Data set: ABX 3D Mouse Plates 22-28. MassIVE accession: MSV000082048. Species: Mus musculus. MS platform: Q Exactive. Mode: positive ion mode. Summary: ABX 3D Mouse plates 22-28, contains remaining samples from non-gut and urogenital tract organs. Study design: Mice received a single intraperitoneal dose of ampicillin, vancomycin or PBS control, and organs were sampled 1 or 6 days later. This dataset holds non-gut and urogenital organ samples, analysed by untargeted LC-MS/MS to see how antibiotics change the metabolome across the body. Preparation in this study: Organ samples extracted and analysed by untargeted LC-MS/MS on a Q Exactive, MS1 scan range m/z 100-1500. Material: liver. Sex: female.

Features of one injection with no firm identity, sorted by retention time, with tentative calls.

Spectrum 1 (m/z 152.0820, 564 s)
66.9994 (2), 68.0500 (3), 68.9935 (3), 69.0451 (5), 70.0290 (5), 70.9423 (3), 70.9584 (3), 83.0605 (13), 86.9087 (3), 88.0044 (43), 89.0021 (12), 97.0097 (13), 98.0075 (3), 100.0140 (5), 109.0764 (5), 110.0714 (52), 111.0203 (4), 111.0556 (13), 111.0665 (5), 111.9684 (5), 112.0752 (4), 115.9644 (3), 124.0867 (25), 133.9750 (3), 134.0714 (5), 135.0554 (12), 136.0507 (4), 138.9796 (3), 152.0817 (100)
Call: Ion formula probably C7H10N3O+.
Peaks: 152.0817: C7H10N3O+ precursor | 136.0507: C6H6N3O+ | 135.0554: C7H7N2O+ | 134.0714: C7H8N3+ | 124.0867: C6H10N3+ | 112.0752: C6H10NO+ | 111.0556: C5H7N2O+ | 110.0714: C5H8N3+ | 109.0764: C6H9N2+ | 83.0605: C4H7N2+ | 70.0290: C3H4NO+ | 69.0451: C3H5N2+ | 68.0500: C4H6N+
Ranked candidates for C7H11N3O2 [M+H-H2O]+: 1-Methyl-L-histidine, Cn1cnc(CC(N)C(=O)O)c1 0.21 | 3-amino-4-(1H-imidazol-5-yl)butanoic acid, NC(CC(=O)O)Cc1cnc[nH]1 0.06 | something else 0.73

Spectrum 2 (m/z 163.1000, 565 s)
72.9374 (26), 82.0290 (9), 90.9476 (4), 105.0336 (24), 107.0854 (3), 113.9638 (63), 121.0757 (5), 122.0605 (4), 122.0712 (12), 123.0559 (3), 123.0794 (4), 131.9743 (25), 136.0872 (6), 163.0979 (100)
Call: Small ions: 136.0872 C7H10N3+, 122.0605 C7H8NO+.

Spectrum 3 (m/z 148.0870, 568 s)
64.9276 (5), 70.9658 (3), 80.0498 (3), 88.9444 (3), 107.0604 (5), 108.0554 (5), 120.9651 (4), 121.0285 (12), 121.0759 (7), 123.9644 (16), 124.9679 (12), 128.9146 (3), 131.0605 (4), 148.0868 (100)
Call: Ion formula probably C8H10N3+.

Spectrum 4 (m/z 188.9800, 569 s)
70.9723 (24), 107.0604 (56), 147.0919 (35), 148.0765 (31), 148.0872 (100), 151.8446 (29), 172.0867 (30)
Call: Likely inorganic or metal-containing ion. This scan alone may not settle the call.

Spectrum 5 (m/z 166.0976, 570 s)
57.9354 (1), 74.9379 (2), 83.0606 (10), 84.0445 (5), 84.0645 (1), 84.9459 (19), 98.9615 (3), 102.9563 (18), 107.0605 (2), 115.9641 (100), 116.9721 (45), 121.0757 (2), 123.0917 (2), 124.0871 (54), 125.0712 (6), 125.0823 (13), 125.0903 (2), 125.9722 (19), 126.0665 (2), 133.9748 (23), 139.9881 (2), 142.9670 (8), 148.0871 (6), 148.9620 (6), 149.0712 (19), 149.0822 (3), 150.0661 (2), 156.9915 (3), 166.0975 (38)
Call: The ion is C8H12N3O+. This scan alone may not settle the call. Some main peaks are unassigned, so the spectrum may be mixed.

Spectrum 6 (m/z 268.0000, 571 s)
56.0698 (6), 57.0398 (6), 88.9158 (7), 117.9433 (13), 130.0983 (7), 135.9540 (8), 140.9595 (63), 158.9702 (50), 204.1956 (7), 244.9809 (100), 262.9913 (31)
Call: Likely inorganic or metal-containing ion.

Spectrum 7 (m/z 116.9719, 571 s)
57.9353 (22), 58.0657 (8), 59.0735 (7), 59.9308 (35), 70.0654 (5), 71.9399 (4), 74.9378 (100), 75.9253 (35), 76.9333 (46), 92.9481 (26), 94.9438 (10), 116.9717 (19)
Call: Likely inorganic or metal-containing ion.

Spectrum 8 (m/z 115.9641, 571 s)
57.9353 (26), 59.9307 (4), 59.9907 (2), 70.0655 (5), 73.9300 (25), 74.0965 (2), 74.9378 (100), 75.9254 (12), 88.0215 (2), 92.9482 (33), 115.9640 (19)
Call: Likely inorganic or metal-containing ion.

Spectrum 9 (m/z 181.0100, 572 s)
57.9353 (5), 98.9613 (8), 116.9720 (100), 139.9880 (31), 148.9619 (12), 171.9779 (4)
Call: Likely inorganic or metal-containing ion.

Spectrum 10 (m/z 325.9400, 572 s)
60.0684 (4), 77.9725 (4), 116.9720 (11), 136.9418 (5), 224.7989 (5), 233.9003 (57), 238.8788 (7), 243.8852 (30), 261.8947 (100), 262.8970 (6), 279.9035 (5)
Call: Likely inorganic or metal-containing ion.

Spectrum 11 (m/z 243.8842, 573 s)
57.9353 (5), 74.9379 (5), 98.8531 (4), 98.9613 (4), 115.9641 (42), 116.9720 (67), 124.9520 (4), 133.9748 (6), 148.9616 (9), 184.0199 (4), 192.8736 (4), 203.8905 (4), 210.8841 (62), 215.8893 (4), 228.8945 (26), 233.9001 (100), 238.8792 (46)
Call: Likely inorganic or metal-containing ion.

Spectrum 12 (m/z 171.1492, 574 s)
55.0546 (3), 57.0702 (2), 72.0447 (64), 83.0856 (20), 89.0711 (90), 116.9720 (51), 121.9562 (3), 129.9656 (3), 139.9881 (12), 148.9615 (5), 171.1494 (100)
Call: [M+H]+ of C9H18N2O; best candidate, uncertain: 3-Cyclohexyl-1,1-dimethylurea, CN(C)C(=O)NC1CCCCC1.
Peaks: 171.1494: C9H19N2O+ precursor | 89.0711: C3H9N2O+ | 83.0856: C6H11+ | 72.0447: C3H6NO+
Ranked candidates for C9H18N2O [M+H]+: 3-Cyclohexyl-1,1-dimethylurea, CN(C)C(=O)NC1CCCCC1 0.57 | something else 0.43

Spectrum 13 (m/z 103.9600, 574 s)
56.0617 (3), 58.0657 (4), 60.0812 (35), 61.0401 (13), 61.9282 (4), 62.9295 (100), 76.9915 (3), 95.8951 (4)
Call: Likely inorganic or metal-containing ion. This scan alone may not settle the call.

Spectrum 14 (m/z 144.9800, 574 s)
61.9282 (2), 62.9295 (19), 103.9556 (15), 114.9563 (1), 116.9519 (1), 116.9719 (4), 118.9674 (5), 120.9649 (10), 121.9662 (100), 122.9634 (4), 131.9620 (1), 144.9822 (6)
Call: Likely inorganic or metal-containing ion.

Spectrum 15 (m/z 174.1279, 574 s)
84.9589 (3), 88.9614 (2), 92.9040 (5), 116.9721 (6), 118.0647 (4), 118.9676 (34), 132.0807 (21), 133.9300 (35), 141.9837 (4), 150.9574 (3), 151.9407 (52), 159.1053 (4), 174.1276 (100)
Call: The ion is C12H16N+. This scan alone may not settle the call.

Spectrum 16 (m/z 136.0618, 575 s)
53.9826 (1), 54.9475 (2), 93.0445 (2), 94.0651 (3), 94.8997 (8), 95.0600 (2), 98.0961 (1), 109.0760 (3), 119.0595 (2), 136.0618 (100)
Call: Ion formula probably C5H6N5+.
